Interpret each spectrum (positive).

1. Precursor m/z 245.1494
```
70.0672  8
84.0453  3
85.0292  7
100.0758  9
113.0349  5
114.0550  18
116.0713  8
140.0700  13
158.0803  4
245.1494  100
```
Ion C11H21N2O4+, likely [M]+ of C11H21N2O4; structure open. tR 0.3 min.
Structure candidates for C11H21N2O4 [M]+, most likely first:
  C[N+](C)(C)C(CO)C(=O)N1CCCC1C(=O)O (in silico): 18%
  other: 82%
Peak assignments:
  m/z 84.0453 C4H6NO+
  m/z 85.0292 C4H5O2+
  m/z 100.0758 C5H10NO+
  m/z 113.0349 C4H5N2O2+
  m/z 114.0550 C5H8NO2+
  m/z 116.0713 C5H10NO2+
  m/z 140.0700 C7H10NO2+
  m/z 158.0803 C7H12NO3+ loss of C4H9NO
  m/z 245.1494 C11H21N2O4+ precursor

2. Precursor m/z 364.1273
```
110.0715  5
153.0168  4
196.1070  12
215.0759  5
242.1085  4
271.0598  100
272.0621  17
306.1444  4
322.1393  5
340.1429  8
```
No confident formula. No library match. tR 3.6 min.

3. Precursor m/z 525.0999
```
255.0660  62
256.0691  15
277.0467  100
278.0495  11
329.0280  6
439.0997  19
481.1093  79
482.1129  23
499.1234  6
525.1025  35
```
Likely Malonyldaidzin, O=C(O)CC(=O)OCC1OC(Oc2ccc3c(=O)c(-c4ccc(O)cc4)coc3c2)C(O)C(O)C1O or a close isomer (C24H22O12, [M+Na]+). tR 3.9 min.
Structure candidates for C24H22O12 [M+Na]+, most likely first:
  Malonyldaidzin, O=C(O)CC(=O)OCC1OC(Oc2ccc3c(=O)c(-c4ccc(O)cc4)coc3c2)C(O)C(O)C1O: 43%
  O=C(O)CC(=O)OCC1OC(Oc2cc(O)c3c(=O)c(-c4ccccc4)coc3c2)C(O)C(O)C1O: 7%
  other: 50%
Peak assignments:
  m/z 255.0660 C15H11O4+
  m/z 277.0467 C15H10NaO4+
  m/z 439.0997 C21H20NaO9+ loss of C3H2O3
  m/z 481.1093 C23H22NaO10+ loss of CO2
  m/z 525.1025 C24H22NaO12+ precursor

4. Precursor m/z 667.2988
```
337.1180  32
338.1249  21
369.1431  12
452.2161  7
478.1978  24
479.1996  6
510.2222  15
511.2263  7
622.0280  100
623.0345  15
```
The ion is C34H43N4O10+. This scan alone may not settle the call. Much of the strong signal is not assigned to this ion. tR 4.1 min.

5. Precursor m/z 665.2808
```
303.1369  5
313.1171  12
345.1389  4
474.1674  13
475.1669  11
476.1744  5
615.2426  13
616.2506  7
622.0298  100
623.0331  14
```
Tentative composition C34H41N4O10+. Much of the strong signal is not assigned to this ion. tR 4.2 min.

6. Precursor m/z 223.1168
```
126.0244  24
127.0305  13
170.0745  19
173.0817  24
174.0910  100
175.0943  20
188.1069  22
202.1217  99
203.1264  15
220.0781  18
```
No confident formula. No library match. tR 4.6 min.

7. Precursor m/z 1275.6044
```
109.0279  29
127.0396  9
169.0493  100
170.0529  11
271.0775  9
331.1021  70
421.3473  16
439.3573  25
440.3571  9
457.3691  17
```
Likely Soyasaponin Af, CC(=O)OCC1OC(OC2C(O)COC(OC3C(O)C(C)(C)CC4C5=CCC6C7(C)CCC(OC8OC(C(=O)O)C(O)C(O)C8OC8OC(CO)C(O)C(O)C8O)C(C)(CO)C7CCC6(C)C5(C)CCC43C)C2O)C(OC(C)=O)C(OC(C)=O)C1OC(C)=O or a close isomer (C61H94O28, [M+H]+). Likely class: Organooxygen compounds. tR 5.6 min.
Structure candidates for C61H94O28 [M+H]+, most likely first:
  Soyasaponin Af, CC(=O)OCC1OC(OC2C(O)COC(OC3C(O)C(C)(C)CC4C5=CCC6C7(C)CCC(OC8OC(C(=O)O)C(O)C(O)C8OC8OC(CO)C(O)C(O)C8O)C(C)(CO)C7CCC6(C)C5(C)CCC43C)C2O)C(OC(C)=O)C(OC(C)=O)C1OC(C)=O: 78%
  other: 22%
Peak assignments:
  m/z 109.0279 C6H5O2+
  m/z 127.0396 C6H7O3+
  m/z 169.0493 C8H9O4+
  m/z 331.1021 C14H19O9+
  m/z 421.3473 C30H45O+
  m/z 439.3573 C30H47O2+
  m/z 457.3691 C30H49O3+

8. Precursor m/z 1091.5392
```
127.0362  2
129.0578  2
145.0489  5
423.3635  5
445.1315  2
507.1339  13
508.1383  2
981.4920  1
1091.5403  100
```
Likely Soyasaponin bg, CC1=C(O)C(=O)CC(OC2CC(C)(C)CC3C4=CCC5C6(C)CCC(OC7OC(C(=O)O)C(O)C(O)C7OC7OC(CO)C(O)C(O)C7OC7OC(C)C(O)C(O)C7O)C(C)(CO)C6CCC5(C)C4(C)CCC23C)O1 or a close isomer (C54H84O21, [M+Na]+). Likely class: Prenol lipids. tR 6.1 min.
Structure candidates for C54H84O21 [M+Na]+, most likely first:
  Soyasaponin bg, CC1=C(O)C(=O)CC(OC2CC(C)(C)CC3C4=CCC5C6(C)CCC(OC7OC(C(=O)O)C(O)C(O)C7OC7OC(CO)C(O)C(O)C7OC7OC(C)C(O)C(O)C7O)C(C)(CO)C6CCC5(C)C4(C)CCC23C)O1: 77%
  other: 23%
Peak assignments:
  m/z 127.0362 C4H8NaO3+
  m/z 145.0489 C6H9O4+
  m/z 423.3635 C30H47O+
  m/z 1091.5403 C54H84NaO21+ precursor

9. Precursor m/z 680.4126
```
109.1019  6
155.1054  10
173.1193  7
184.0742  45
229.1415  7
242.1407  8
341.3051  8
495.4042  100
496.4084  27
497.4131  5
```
Tentatively the lipid PS 27:1;O (C33H62NO11P, [M+H]+). tR 8.5 min.
Peak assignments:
  m/z 109.1019 C8H13+
  m/z 184.0742 C5H15NO4P+
  m/z 341.3051 C21H41O3+
  m/z 495.4042 C30H55O5+

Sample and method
Source given for the study: food metagenome
Acquired on: maXis
Extract: ethanol
Material: food and beverage
Method: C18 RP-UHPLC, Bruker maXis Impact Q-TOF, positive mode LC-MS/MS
Data set: Global Foodomics dataset 3500
Keywords: food
